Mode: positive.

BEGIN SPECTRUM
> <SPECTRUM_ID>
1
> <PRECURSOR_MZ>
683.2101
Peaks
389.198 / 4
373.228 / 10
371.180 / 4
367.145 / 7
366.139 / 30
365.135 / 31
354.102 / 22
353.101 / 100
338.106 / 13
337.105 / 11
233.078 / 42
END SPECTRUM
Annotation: Ion formula probably C36H36NaO12+. This scan alone may not settle the call. RT = 5.4 min

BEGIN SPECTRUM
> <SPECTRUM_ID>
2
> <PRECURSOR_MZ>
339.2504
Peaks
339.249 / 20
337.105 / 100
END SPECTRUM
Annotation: Ion formula probably C18H36NaO4+. Some main peaks are unassigned, so the spectrum may be mixed. RT = 5.5 min

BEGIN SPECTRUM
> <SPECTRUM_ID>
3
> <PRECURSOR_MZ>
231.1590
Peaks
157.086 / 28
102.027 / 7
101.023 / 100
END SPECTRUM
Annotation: [M+H]+ of C12H22O4; best candidate, uncertain: Dibutyl succinate, CCCCOC(=O)CCC(=O)OCCCC. This scan alone may not settle the call. RT = 5.5 min.
Chance of each structure for C12H22O4 [M+H]+: Dibutyl succinate, CCCCOC(=O)CCC(=O)OCCCC (0.69) | Diisobutyl succinate, CC(C)COC(=O)CCC(=O)OCC(C)C (0.04) | something else (0.27)

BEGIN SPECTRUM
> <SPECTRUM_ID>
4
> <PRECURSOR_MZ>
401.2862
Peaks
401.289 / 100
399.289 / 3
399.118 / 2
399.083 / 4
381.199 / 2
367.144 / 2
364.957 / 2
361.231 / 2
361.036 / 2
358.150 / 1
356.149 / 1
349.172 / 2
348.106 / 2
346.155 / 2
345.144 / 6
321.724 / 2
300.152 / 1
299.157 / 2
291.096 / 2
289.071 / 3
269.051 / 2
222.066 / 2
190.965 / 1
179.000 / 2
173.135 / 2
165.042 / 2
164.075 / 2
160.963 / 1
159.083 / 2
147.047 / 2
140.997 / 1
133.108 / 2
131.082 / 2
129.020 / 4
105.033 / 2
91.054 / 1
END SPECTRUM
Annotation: Ion formula probably C20H42NaO6+. Another ion of the same compound would help confirm this. RT = 5.6 min

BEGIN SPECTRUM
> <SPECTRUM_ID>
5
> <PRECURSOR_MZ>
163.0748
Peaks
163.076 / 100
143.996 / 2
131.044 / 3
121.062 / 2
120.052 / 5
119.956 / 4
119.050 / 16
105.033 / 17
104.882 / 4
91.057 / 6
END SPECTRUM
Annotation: Likely formula C10H10O2 ([M+H]+, ion C10H11O2+). This scan alone may not settle the call. RT = 5.6 min.
Chance of each structure for C10H10O2 [M+H]+: CC1OC1C=CC#CC=CC=O (in silico) (0.08) | 6-methoxy-1H-inden-5-ol, COc1cc2c(cc1O)C=CC2 (0.05) | something else (0.87)

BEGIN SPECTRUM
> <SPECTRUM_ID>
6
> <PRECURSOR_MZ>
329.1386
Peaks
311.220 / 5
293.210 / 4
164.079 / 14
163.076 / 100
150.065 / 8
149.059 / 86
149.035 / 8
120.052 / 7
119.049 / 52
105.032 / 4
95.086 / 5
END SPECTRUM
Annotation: Likely formula C19H20O5 ([M+H]+, ion C19H21O5+). This scan alone may not settle the call. RT = 5.6 min

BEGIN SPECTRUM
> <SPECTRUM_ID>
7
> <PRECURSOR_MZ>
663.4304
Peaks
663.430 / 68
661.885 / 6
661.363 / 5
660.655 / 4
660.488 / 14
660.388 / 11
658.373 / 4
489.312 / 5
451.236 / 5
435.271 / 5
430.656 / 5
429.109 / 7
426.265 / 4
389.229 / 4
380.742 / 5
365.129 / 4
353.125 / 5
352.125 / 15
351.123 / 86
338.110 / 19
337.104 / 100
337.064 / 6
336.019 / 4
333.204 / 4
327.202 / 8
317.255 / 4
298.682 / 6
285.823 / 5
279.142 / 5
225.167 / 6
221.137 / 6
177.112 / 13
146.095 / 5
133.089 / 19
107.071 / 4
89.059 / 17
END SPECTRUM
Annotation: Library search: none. No formula scored well. Small ions: 146.095 C10H12N+, 89.059 C4H9O2+. Often a marker: 89.059 (polyethylene glycol unit); isomers are possible. RT = 5.6 min

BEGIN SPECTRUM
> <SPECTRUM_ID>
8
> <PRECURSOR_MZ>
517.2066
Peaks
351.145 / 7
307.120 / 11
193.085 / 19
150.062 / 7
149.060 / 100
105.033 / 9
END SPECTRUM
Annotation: Ion formula probably C27H33O10+. Likely class: Benzene and substituted derivatives. RT = 5.7 min.
Chance of each structure for C27H32O10 [M+H]+: O=C(CCCC(=O)OCCOCCOC(=O)c1ccccc1)OCCOCCOC(=O)c1ccccc1 (in silico) (0.15) | CC(C)(C(=O)OCCOCCOC(=O)c1ccccc1)C(=O)OCCOCCOC(=O)c1ccccc1 (in silico) (0.03) | something else (0.82)

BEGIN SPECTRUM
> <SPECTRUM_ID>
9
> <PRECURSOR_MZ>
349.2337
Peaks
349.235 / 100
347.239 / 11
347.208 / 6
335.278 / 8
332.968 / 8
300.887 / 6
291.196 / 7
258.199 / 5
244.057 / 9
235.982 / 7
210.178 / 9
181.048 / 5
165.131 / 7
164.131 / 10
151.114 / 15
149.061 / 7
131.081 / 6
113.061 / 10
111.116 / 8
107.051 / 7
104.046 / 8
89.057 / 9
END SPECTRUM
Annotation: Ion formula C19H34NaO4+; adduct and structure open. Another ion of the same compound would help confirm this. RT = 5.7 min

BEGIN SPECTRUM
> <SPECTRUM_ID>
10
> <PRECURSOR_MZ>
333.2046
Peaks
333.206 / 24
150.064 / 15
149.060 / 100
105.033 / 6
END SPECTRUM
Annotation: Ion formula probably C20H29O4+. This scan alone may not settle the call. RT = 5.7 min

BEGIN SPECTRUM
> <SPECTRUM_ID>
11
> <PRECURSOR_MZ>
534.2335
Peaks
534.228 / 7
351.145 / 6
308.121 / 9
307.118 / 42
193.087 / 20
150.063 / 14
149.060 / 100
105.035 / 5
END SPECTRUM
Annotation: Ion formula probably C27H36NO10+. Another ion of the same compound would help confirm this. RT = 5.7 min

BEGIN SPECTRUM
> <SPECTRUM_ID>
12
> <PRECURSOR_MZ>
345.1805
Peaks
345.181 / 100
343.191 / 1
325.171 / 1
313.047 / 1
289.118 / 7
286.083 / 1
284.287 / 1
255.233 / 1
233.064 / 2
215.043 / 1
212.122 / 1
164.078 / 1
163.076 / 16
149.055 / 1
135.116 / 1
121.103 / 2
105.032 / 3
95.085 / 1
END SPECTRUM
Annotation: Ion formula C19H25N2O4+; adduct and structure open. This scan alone may not settle the call. RT = 5.7 min

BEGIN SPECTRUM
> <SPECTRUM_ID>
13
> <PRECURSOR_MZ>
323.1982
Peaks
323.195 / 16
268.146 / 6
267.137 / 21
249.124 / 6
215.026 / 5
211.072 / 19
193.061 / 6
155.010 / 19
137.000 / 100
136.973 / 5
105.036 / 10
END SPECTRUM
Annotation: Ion formula probably C15H32O5P+. This scan alone may not settle the call. RT = 5.7 min.
Chance of each structure for C15H31O5P [M+H]+: (1-dodecoxy-1-oxopropan-2-yl)phosphonic acid, CCCCCCCCCCCCOC(=O)C(C)P(=O)(O)O (0.16) | butyl 3-dibutoxyphosphorylpropanoate, CCCCOC(=O)CCP(=O)(OCCCC)OCCCC (0.04) | (3-dodecoxy-3-oxopropyl)phosphonic acid, CCCCCCCCCCCCOC(=O)CCP(=O)(O)O (0.03) | butyl 3-[bis[(2-methylpropan-2-yl)oxy]phosphoryl]propanoate, CCCCOC(=O)CCP(=O)(OC(C)(C)C)OC(C)(C)C (0.03) | something else (0.74)

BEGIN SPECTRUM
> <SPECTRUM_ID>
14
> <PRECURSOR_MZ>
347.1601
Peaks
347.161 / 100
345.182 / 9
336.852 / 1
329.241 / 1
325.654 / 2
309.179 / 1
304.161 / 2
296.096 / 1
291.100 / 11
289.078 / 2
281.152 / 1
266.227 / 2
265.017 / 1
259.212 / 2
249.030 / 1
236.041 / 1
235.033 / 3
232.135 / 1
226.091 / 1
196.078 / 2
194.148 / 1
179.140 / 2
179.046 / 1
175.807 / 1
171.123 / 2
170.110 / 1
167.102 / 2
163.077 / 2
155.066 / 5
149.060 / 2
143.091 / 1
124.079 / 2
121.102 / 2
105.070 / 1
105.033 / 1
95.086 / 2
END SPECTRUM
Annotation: Ion formula probably C14H29NaO6P+. This scan alone may not settle the call. RT = 5.7 min

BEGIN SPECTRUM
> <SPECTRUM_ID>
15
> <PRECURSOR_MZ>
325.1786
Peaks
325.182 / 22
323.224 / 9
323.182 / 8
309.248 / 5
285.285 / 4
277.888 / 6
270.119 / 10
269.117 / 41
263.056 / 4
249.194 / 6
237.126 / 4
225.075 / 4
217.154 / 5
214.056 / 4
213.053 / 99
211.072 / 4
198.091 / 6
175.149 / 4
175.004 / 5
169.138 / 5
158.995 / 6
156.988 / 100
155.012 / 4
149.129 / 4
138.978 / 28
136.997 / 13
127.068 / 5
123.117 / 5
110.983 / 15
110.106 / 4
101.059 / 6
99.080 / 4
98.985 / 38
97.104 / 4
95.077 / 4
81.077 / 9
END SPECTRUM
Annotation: Ion formula probably C14H30O6P+. This scan alone may not settle the call. RT = 5.7 min

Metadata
Organism or sample type: Homo sapiens
MS platform: maXis
Material: feces
Study: Danone fermentation study
